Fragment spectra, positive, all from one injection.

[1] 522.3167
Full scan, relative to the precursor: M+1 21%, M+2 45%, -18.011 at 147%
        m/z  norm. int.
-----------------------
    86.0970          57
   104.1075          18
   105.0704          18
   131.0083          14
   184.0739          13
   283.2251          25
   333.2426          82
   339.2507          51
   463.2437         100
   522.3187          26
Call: Neutral losses: C3H9N to 463.2437. Fragments with one fitting formula: 105.0704 C8H9+, 104.1075 C5H14NO+, 86.0970 C5H12N+. Retention time: 109 s.

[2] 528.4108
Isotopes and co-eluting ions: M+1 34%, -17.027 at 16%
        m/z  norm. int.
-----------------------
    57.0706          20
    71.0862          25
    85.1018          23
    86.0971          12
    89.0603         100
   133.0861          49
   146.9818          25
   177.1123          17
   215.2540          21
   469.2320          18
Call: [M+NH4]+ of C26H54O9; a weak lead is CCCCCCCCCCOCCOCCOCCOCCOCCOCCOCCOCCO or something close to it. (p = 0.69). Retention time: 135 s.
Chance of each structure for C26H54O9 [M+NH4]+: 69% CCCCCCCCCCOCCOCCOCCOCCOCCOCCOCCOCCO | 31% none of these
Peak assignments: m/z 57.0706 C4H9+ | m/z 71.0862 C5H11+ | m/z 85.1018 C6H13+ | m/z 89.0603 C4H9O2+ | m/z 133.0861 C6H13O3+ | m/z 177.1123 C8H17O4+

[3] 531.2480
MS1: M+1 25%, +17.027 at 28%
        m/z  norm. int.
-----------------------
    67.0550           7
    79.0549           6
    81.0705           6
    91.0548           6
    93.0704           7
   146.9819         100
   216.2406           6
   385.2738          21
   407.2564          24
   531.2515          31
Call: Formula candidates: C27H41NaO7P+, score 0.08. Fragments with one fitting formula: 93.0704 C7H9+, 91.0548 C7H7+, 81.0705 C6H9+, 79.0549 C6H7+, 67.0550 C5H7+. Retention time: 136 s.

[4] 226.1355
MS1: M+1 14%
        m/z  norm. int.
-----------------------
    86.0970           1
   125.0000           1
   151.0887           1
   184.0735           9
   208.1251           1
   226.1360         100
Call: Neutral losses: H2O to 208.1251. Fragments with one fitting formula: 86.0970 C5H12N+. Retention time: 156 s.

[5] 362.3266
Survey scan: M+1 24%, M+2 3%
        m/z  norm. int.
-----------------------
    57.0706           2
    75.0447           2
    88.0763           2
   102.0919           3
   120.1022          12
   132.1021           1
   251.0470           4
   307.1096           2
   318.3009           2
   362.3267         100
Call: C20H44NO4+; most likely C20H44NO4 as [M]+. No structure assigned. (p = 0.90). Retention time: 172 s.
Chance of each structure for C20H44NO4 [M]+: 28% CCCCCCCCCCCCOCC(O)C[N+](C)(CCO)CCO | 72% none of these
Peak assignments: m/z 57.0706 C4H9+ | m/z 75.0447 C3H7O2+ | m/z 88.0763 C4H10NO+ | m/z 102.0919 C5H12NO+ | m/z 120.1022 C5H14NO2+ | m/z 132.1021 C6H14NO2+ | m/z 318.3009 C18H40NO3+ (C2H4O lost) | m/z 362.3267 precursor

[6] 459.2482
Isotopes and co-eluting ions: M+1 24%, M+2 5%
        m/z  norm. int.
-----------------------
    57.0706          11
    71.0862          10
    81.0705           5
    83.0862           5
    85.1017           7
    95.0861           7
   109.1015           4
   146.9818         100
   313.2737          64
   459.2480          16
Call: Tentative composition C21H41NaO7P+. (p = 0.59). Retention time: 175 s.
Chance of each structure for C21H41O7P [M+Na]+: 12% CCCCCCCCCCCCCCCC(=O)OCC(O)COP1(=O)OCCO1 (in silico) | 88% none of these
Peak assignments: m/z 57.0706 C4H9+ | m/z 71.0862 C5H11+ | m/z 81.0705 C6H9+ | m/z 83.0862 C6H11+ | m/z 85.1017 C6H13+ | m/z 95.0861 C7H11+ | m/z 109.1015 C8H13+ | m/z 146.9818 C2H5NaO4P+ | m/z 313.2737 C19H37O3+ | m/z 459.2480 precursor

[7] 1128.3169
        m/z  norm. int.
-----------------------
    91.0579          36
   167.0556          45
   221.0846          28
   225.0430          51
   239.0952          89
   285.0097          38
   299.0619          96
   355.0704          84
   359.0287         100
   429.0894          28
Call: Unassigned. Retention time: 227 s.

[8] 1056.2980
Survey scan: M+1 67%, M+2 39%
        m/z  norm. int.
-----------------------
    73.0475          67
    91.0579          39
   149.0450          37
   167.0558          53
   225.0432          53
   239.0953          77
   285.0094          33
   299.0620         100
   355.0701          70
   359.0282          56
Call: No annotation. Retention time: 235 s.

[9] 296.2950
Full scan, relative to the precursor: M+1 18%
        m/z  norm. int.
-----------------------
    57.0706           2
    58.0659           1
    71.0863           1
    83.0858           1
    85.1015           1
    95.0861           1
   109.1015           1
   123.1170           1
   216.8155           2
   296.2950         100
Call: The ion is C19H38NO+. (p = 0.95). Retention time: 244 s.
Peak assignments: m/z 57.0706 C4H9+ | m/z 58.0659 C3H8N+ | m/z 71.0863 C5H11+ | m/z 83.0858 C6H11+ | m/z 85.1015 C6H13+ | m/z 95.0861 C7H11+ | m/z 109.1015 C8H13+ | m/z 123.1170 C9H15+ | m/z 296.2950 precursor

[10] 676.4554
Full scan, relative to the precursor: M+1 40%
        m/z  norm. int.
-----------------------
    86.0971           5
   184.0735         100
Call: Tentative composition C35H67NO9P+. Retention time: 254 s.
Peak assignments: m/z 86.0971 C5H12N+ | m/z 184.0735 C5H15NO4P+

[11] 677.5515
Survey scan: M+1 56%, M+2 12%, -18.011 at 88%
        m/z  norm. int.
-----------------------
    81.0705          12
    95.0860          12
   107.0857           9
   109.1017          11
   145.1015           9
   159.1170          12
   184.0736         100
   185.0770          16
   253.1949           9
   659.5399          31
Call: Fragments with one fitting formula: 159.1170 C12H15+, 145.1015 C11H13+, 109.1017 C8H13+, 107.0857 C8H11+, 95.0860 C7H11+, 81.0705 C6H9+. Retention time: 256 s.

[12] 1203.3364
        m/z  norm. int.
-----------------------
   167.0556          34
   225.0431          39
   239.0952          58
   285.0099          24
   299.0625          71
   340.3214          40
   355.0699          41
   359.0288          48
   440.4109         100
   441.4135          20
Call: Reads as siloxane background ion. (p = 0.95). Retention time: 270 s.

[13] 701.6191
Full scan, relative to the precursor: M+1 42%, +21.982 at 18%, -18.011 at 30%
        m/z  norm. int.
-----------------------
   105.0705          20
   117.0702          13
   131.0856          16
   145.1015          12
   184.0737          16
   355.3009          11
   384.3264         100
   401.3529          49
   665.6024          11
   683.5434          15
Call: Tentative composition C44H81N2O4+. (p = 0.67). Retention time: 271 s.
Chance of each structure for C44H80N2O4 [M+H]+: 41% CCCCCCC(O)CCCCCCCCCCC(=O)NCc1cccc(CNC(=O)CCCCCCCCCCC(O)CCCCCC)c1 | 59% none of these
Peak assignments: m/z 105.0705 C8H9+ | m/z 117.0702 C9H9+ | m/z 131.0856 C10H11+ | m/z 145.1015 C11H13+ | m/z 184.0737 C9H12O4+• | m/z 355.3009 C25H39O+ | m/z 384.3264 C26H42NO+ | m/z 401.3529 C26H45N2O+ | m/z 665.6024 C44H77N2O2+ (2 H2O lost)

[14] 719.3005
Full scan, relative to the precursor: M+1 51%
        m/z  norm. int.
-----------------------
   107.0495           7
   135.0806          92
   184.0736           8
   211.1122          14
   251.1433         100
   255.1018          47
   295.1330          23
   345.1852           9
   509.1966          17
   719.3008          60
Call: Formula candidates: C47H43O7+, score 0.22. Fragments with one fitting formula: 107.0495 C7H7O+. Retention time: 284 s.

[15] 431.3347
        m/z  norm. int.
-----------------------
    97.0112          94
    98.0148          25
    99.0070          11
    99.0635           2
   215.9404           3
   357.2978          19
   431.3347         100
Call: Formula candidates: C28H47OS+, score 0.17. The spectrum may be mixed. Retention time: 294 s.

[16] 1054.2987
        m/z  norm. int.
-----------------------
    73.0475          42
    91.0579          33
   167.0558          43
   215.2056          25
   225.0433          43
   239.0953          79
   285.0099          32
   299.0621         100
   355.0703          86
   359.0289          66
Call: Unknown. Retention time: 305 s.

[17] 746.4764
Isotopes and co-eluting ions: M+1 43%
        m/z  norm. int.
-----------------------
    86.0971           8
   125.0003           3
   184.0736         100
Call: Likely the lipid PC 34:8 (C42H68NO8P, [M+H]+). (p = 0.71). Retention time: 361 s.
Peak assignments: m/z 86.0971 C5H12N+ | m/z 184.0736 C5H15NO4P+

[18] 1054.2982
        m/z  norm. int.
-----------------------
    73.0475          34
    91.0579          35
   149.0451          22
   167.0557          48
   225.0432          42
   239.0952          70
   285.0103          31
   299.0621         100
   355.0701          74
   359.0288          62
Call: Reads as siloxane background ion. (p = 0.95). Retention time: 363 s.

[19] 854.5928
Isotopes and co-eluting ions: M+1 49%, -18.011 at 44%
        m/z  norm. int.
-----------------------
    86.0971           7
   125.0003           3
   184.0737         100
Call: Tentative composition C47H85NO10P+. Another ion of the same compound would help confirm this. (p = 0.51). Retention time: 364 s.
Peak assignments: m/z 86.0971 C5H12N+ | m/z 184.0737 C5H15NO4P+

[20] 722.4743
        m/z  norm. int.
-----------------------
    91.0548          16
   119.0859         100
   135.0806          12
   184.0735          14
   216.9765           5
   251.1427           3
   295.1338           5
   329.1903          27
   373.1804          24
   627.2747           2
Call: Formula candidates: C42H64N3O7+, score 0.14. Fragments with one fitting formula: 119.0859 C9H11+, 91.0548 C7H7+. The spectrum may be mixed. Retention time: 368 s.

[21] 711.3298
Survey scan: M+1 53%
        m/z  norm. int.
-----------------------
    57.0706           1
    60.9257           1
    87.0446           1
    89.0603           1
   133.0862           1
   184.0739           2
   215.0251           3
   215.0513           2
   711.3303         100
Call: Fragments with one fitting formula: 133.0862 C6H13O3+, 89.0603 C4H9O2+, 87.0446 C4H7O2+, 57.0706 C4H9+. Retention time: 375 s.

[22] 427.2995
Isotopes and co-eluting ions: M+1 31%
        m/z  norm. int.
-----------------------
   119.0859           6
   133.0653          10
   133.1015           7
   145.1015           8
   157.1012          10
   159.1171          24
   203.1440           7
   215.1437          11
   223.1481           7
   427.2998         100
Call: Formula candidates: C31H39O+, score 0.87. Assuming C31H39O+: main product ions: 223.1481 C17H19+, 215.1437 C15H19O+, 203.1440 C14H19O+, 159.1171 C12H15+, 157.1012 C12H13+, 145.1015 C11H13+, 133.1015 C10H13+, 133.0653 C9H9O+, 119.0859 C9H11+. Retention time: 387 s.

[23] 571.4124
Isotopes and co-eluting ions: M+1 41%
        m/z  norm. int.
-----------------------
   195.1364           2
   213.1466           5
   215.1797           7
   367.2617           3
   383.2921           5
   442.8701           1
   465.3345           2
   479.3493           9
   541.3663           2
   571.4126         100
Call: Unknown. Retention time: 390 s.

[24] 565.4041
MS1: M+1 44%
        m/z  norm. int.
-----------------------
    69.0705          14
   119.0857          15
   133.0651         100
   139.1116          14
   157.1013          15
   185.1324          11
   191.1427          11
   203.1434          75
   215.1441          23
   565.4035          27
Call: [M+H]+ of C40H52O2, probably Canthaxanthin (Euglenanone), CC(C=CC=C(C)C=CC1=C(C)C(=O)CCC1(C)C)=CC=CC=C(C)C=CC=C(C)C=CC1=C(C)C(=O)CCC1(C)C. Likely class: Prenol lipids. (p = 0.73). Retention time: 393 s.
Chance of each structure for C40H52O2 [M+H]+: 73% Canthaxanthin (Euglenanone), CC(C=CC=C(C)C=CC1=C(C)C(=O)CCC1(C)C)=CC=CC=C(C)C=CC=C(C)C=CC1=C(C)C(=O)CCC1(C)C | 5% CC(C=CC=C(C)C=CC1=CC(=O)C(C)CC1(C)C)=CC=CC=C(C)C=CC=C(C)C=CC1=C(C)C(=O)CCC1(C)C | 3% CC(C=CC=C(C)C=CC1=C(C)C(=O)CCC1(C)C)=CC=CC=C(C)C=CC=C(C)C=CC1C=C(C)C(=O)CC1(C)C | 19% none of these
Peak assignments: m/z 69.0705 C5H9+ | m/z 119.0857 C9H11+ | m/z 133.0651 C9H9O+ | m/z 139.1116 C9H15O+ | m/z 157.1013 C12H13+ | m/z 185.1324 C14H17+ | m/z 203.1434 C14H19O+ | m/z 215.1441 C15H19O+ | m/z 565.4035 precursor

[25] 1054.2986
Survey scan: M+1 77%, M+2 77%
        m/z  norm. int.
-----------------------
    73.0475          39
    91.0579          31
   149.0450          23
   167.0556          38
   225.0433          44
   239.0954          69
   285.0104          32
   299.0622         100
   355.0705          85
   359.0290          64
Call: Reads as siloxane background ion. (p = 0.95). Retention time: 399 s.

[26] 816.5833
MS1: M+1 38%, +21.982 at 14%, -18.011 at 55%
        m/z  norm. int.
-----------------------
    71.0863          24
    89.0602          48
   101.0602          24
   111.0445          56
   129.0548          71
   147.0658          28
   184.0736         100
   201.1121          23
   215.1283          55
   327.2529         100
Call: Fragments with one fitting formula: 147.0658 C6H11O4+, 111.0445 C6H7O2+, 101.0602 C5H9O2+, 89.0602 C4H9O2+, 71.0863 C5H11+. Retention time: 411 s.

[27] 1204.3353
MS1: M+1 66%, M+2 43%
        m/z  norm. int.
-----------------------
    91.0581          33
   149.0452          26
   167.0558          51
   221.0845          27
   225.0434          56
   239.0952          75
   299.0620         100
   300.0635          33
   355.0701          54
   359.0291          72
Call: Reads as siloxane background ion. (p = 0.95). Retention time: 428 s.

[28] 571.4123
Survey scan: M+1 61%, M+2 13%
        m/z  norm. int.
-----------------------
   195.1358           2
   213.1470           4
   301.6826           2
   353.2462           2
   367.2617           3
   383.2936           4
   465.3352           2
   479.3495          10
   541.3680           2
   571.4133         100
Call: Unknown. Retention time: 446 s.

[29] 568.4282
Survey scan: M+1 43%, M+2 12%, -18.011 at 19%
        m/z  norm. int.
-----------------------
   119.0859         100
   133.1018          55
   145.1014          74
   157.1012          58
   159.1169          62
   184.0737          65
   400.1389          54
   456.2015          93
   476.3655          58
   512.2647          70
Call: Fragments with one fitting formula: 159.1169 C12H15+, 157.1012 C12H13+, 145.1014 C11H13+, 133.1018 C10H13+, 119.0859 C9H11+. Retention time: 458 s.

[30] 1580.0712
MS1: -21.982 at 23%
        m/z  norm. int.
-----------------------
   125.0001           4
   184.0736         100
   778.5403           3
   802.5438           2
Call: Tentative composition C90H153N2O16P2+. Retention time: 472 s.
Peak assignments: m/z 184.0736 C5H15NO4P+

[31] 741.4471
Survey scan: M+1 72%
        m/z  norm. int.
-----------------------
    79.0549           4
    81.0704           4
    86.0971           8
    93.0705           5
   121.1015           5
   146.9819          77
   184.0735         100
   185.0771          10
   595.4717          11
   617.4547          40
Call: Fragments with one fitting formula: 93.0705 C7H9+, 86.0971 C5H12N+. Retention time: 475 s.

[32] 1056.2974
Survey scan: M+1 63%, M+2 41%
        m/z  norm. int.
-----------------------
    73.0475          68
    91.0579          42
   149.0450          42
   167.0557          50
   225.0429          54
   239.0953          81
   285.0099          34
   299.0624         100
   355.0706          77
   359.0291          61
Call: Unassigned. Retention time: 483 s.

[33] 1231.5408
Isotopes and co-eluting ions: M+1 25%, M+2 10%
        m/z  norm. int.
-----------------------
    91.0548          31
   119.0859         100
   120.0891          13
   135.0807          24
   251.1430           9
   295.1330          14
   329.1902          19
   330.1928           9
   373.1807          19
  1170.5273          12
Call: Fragments with one fitting formula: 119.0859 C9H11+, 91.0548 C7H7+. Retention time: 490 s.

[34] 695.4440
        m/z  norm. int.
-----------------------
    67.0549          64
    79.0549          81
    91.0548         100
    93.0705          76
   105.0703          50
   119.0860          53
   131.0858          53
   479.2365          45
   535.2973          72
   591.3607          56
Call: Formula candidates: C42H64O6P+, score 0.52. The first would be C42H63O6P as [M+H]+. Assuming C42H64O6P+: assigned ions: 591.3607 C37H52O4P+, 535.2973 C33H44O4P+, 479.2365 C29H36O4P+, 131.0858 C10H11+, 119.0860 C9H11+, 105.0703 C8H9+, 93.0705 C7H9+, 91.0548 C7H7+, 79.0549 C6H7+, 67.0549 C5H7+. The spectrum may be mixed. Retention time: 493 s.

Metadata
Source: Danio rerio
Mass spectrometer: Thermo Q Exactive HF-X Orbitrap
Preparation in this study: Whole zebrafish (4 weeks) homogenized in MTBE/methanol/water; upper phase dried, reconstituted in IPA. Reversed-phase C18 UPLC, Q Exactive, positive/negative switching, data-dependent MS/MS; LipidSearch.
Method: reversed phase C18, positive/negative switching, lipidomics
Time: 4 weeks
Material: muscle
Genotype: wild type
Sample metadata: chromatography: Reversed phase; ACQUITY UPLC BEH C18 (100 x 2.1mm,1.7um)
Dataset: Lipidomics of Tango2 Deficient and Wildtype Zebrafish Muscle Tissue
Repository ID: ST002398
